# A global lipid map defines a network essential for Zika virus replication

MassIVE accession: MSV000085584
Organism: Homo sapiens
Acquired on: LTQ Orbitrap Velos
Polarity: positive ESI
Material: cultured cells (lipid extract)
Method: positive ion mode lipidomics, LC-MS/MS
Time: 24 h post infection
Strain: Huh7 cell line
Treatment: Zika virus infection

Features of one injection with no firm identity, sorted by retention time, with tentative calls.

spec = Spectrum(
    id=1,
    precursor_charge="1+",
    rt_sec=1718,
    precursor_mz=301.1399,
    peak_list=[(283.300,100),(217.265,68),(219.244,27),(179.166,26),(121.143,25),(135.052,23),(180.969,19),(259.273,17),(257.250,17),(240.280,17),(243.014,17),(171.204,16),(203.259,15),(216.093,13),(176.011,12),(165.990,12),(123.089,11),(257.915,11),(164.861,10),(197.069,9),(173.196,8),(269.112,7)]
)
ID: Tentative composition C16H22NaO4+. This scan alone may not settle the call.

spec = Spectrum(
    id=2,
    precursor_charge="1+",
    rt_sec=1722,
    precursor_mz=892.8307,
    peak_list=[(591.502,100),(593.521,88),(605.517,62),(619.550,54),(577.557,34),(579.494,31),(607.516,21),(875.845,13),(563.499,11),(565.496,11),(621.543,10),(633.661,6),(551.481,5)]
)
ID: Ion formula C56H110NO6+; adduct and structure open. Much of the strong signal is not assigned to this ion.

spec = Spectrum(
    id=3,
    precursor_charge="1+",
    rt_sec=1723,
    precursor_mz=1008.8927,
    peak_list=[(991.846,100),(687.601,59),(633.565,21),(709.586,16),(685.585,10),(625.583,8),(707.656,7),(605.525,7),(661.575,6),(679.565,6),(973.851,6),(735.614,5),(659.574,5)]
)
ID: Tentative composition C65H118NO6+. Much of the strong signal is not assigned to this ion.

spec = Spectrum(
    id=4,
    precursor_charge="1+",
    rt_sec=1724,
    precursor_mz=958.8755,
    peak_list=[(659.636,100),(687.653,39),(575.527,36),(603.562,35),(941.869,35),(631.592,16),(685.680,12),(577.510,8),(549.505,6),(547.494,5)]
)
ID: Tentative composition C61H116NO6+.
Peaks:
- 547.494 C32H67O6+
- 575.527 C37H69NO3+•
- 659.636 C44H83O3+
- 687.653 C45H85NO3+•

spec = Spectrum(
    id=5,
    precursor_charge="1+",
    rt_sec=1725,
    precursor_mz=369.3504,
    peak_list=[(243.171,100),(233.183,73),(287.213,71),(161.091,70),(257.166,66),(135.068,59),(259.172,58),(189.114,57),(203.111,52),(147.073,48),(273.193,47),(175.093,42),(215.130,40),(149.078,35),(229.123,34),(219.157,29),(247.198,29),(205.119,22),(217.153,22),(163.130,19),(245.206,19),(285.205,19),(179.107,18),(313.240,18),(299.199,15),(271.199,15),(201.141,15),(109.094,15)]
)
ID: Ion formula C27H45+; adduct and structure open. This scan alone may not settle the call. Much of the strong signal is not assigned to this ion.

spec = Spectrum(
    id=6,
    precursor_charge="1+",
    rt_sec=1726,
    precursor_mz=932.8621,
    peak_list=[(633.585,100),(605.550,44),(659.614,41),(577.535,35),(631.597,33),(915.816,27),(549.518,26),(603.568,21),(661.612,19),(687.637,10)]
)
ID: Ion formula C59H114NO6+; adduct and structure open.

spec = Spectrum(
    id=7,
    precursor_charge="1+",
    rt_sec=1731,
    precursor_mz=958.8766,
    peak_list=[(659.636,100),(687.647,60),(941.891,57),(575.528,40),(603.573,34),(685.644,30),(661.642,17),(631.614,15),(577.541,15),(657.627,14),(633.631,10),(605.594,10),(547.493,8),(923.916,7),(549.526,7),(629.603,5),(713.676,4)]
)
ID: Tentative composition C61H116NO6+.

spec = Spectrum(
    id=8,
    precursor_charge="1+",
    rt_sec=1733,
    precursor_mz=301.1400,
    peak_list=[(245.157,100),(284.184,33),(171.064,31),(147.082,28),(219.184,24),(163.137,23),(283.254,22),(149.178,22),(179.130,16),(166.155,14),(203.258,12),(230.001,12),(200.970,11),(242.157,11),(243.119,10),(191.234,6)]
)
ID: Tentative composition C16H22NaO4+. This scan alone may not settle the call.
